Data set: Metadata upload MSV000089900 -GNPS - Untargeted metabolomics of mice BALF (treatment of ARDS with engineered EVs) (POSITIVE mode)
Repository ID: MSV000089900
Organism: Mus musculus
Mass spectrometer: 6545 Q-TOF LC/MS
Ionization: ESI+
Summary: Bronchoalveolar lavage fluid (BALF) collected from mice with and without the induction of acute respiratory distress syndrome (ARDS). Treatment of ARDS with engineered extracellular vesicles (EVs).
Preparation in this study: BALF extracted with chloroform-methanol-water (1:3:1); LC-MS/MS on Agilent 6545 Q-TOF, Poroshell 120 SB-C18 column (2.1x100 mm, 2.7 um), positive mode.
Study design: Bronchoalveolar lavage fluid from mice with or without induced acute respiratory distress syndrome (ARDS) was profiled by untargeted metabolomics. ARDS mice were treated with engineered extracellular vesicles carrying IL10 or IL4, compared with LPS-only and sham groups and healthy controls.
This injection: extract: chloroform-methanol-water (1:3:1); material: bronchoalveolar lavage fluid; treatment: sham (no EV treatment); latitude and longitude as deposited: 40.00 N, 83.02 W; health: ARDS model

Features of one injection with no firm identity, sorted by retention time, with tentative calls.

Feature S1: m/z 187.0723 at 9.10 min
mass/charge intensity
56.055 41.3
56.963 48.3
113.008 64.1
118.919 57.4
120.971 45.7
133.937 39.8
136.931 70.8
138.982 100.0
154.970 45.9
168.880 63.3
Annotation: Ion formula probably C10H12NaO2+. This ion alone may not settle the call. Much of the strong signal is not assigned to this ion.

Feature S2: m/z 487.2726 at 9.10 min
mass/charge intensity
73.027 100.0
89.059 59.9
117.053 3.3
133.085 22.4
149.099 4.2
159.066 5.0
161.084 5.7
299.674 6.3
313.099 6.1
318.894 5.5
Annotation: Ion formula probably C21H43O12+. This ion alone may not settle the call.

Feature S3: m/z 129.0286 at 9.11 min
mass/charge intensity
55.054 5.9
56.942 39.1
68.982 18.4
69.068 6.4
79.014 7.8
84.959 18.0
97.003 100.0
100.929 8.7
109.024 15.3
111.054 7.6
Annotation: Reads as inorganic or metal-containing ion. This scan alone may not settle the call. Estimated probability 0.73.

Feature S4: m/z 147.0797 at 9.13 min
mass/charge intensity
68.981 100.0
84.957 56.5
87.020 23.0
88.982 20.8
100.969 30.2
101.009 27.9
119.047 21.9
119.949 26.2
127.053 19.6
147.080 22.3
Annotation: Ion formula probably C10H11O+. Possibly formed in the source. Much of the strong signal is not assigned to this ion.

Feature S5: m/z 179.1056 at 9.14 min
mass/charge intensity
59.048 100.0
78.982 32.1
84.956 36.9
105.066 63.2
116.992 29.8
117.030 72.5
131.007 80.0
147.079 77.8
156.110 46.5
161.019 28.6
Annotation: Ion formula C11H15O2+; adduct and structure open. This scan alone may not settle the call. Much of the strong signal is not assigned to this ion.

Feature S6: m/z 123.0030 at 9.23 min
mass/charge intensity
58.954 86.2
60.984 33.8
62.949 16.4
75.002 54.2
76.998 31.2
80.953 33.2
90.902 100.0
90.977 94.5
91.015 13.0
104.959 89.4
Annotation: Reads as inorganic or metal-containing ion. This scan alone may not settle the call. Estimated probability 0.74.

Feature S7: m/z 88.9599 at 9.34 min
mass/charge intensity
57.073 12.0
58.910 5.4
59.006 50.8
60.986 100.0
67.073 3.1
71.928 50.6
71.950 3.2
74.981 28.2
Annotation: Reads as inorganic or metal-containing ion. Estimated probability 0.65.

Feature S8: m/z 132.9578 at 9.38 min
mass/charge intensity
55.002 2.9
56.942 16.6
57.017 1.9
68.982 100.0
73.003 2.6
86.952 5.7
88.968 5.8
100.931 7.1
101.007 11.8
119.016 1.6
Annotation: Reads as inorganic or metal-containing ion. Estimated probability 0.80.
